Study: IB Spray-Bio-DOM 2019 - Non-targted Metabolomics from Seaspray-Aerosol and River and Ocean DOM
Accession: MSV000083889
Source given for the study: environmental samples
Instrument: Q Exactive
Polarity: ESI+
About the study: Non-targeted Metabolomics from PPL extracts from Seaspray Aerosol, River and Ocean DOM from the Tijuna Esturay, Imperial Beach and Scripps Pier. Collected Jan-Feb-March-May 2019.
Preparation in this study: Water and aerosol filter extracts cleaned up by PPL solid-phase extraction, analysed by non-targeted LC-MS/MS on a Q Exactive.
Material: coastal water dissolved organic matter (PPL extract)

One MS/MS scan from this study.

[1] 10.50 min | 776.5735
87.044 25 C4H7O2+
89.060 100 C4H9O2+
97.065 30 C6H9O+
99.081 8 C6H11O+
101.060 6 C5H9O2+
115.076 100 C6H11O2+
117.091 29 C6H13O2+
133.086 68
155.107 7 C9H15O2+
173.118 8 C9H17O3+
175.133 11 C9H19O3+
177.113 21 C8H17O4+
231.160 6 C12H23O4+
591.361 6 C26H55O14+
Annotation?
C38H82NO14+; most likely C38H78O14 as [M+NH4]+. No structure assigned. Confidence 0.82.
Candidates for C38H78O14 [M+NH4]+, with the chance of each: CCOCC(O)COC(C)COC(C)COC(C)COC(C)COC(C)COC(C)COC(C)COC(C)COC(C)COC(C)COC(C)CO (0.10) | none of these (0.90)
